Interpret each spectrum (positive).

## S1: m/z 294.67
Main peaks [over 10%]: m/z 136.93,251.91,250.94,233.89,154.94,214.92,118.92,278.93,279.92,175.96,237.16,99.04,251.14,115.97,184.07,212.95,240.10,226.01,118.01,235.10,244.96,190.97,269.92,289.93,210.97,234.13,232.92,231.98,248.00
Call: Reads as inorganic or metal-containing ion. (p = 0.65). tR 6.9 min.

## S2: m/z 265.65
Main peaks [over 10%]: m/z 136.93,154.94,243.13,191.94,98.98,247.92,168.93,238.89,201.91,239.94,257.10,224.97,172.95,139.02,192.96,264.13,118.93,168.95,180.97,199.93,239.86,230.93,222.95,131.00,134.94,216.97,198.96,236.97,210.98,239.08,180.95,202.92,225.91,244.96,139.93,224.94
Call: Reads as inorganic or metal-containing ion. (p = 0.65). tR 7.0 min.

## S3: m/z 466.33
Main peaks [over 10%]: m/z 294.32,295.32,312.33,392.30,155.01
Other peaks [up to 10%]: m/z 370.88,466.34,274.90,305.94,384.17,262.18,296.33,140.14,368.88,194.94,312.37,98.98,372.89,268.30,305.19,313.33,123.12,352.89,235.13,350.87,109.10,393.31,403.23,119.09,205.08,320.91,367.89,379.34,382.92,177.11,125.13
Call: Best ion formula, uncertain: C23H49NO6P+. tR 7.0 min.

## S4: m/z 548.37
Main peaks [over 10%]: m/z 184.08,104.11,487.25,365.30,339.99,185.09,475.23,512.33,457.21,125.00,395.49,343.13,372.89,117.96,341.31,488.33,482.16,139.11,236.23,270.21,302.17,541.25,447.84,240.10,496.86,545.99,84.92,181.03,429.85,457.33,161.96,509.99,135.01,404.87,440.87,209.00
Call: Best ion formula, uncertain: C28H55NO7P+. This scan alone may not settle the call. tR 6.6 min.

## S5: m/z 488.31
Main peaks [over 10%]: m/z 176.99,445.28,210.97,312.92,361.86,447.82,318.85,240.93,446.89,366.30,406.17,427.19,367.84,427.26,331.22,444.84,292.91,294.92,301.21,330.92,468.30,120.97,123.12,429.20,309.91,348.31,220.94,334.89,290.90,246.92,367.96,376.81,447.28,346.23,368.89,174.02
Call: Best ion formula, uncertain: C23H48NNaO6P+. This scan alone may not settle the call. tR 7.0 min.

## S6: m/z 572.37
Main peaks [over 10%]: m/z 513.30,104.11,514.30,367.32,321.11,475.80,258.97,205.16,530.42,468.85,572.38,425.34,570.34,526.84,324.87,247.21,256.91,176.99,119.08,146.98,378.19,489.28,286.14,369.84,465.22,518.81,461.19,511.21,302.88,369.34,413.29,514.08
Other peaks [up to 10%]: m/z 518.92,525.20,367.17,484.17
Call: The ion is C28H56NNaO7P+. Another ion of the same compound would help confirm this. tR 7.0 min.

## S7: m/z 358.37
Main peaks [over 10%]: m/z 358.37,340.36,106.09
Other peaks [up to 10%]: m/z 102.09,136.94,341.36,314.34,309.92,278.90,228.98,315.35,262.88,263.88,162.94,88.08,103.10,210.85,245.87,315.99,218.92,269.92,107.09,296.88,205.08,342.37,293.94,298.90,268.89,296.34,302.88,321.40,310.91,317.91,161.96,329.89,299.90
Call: Best ion formula, uncertain: C22H48NO2+. tR 6.7 min.

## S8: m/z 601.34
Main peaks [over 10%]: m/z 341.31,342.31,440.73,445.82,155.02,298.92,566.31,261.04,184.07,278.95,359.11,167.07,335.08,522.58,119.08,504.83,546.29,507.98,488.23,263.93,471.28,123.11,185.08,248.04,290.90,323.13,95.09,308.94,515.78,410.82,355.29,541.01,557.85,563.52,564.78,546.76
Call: Best ion formula, uncertain: C27H54O12P+. This scan alone may not settle the call. tR 6.7 min.

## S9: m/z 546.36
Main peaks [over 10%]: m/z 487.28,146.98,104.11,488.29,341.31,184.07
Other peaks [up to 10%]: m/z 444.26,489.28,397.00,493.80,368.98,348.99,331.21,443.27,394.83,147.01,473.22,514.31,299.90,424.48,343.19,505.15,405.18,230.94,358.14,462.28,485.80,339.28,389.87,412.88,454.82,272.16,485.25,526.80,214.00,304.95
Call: Tentatively the lipid LPC 18:0 (C26H54NO7P, [M+Na]+). (p = 0.55). tR 6.9 min.

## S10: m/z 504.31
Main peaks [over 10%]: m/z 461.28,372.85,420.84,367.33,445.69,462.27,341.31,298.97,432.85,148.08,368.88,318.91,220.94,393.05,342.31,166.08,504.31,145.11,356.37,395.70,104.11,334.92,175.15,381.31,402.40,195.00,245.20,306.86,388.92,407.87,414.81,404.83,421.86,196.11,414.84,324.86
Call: Best ion formula, uncertain: C23H48NNaO7P+. This scan alone may not settle the call. tR 6.8 min.

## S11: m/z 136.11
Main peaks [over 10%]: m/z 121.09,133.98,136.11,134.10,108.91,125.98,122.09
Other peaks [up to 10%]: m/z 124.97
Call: Best ion formula, uncertain: C9H14N+. tR 6.8 min.

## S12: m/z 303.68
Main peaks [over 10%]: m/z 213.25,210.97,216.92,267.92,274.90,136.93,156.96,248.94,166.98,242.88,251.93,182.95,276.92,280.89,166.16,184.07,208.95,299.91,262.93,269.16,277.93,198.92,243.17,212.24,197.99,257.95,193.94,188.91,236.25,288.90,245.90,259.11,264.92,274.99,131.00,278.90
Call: Reads as inorganic or metal-containing ion. (p = 0.65). tR 7.0 min.

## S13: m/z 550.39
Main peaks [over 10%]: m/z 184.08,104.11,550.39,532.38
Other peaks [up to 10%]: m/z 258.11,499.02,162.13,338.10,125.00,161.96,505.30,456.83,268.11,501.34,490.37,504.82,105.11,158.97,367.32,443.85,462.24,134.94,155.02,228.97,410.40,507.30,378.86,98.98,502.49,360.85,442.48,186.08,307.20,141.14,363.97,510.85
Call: Probably LPC 20:1, C28H56NO7P, as [M+H]+. (p = 0.75). tR 7.0 min.

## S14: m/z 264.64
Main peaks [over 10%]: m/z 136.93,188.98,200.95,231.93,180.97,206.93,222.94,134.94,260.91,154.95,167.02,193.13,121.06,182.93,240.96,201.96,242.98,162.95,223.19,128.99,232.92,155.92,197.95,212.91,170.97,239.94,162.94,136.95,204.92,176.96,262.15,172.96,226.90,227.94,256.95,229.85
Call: Reads as inorganic or metal-containing ion. (p = 0.65). tR 6.7 min.

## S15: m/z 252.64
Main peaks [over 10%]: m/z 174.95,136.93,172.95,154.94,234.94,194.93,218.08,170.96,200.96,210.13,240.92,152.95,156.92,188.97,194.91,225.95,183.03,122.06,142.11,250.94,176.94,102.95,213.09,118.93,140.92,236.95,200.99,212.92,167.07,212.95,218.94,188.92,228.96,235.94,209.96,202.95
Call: Reads as inorganic or metal-containing ion. (p = 0.65). tR 6.9 min.

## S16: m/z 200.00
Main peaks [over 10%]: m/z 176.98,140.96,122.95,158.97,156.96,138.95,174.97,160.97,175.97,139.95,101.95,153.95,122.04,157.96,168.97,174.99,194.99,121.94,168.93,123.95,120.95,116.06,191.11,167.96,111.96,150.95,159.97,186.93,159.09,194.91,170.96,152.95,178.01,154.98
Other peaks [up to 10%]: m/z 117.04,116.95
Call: Reads as inorganic or metal-containing ion. (p = 0.80). tR 6.6 min.

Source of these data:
Organism: Homo sapiens
Mass spectrometer: maXis
Preparation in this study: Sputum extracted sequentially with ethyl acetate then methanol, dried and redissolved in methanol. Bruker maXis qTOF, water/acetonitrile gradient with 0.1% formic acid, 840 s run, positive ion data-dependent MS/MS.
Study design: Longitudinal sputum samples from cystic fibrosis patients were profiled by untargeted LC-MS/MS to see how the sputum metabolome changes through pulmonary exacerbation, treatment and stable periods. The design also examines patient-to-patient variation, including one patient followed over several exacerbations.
Extract: ethyl acetate then methanol
Material: sputum
Clinical group: cystic fibrosis
Method: Bruker maXis qTOF, positive mode, LC-MS/MS
Project: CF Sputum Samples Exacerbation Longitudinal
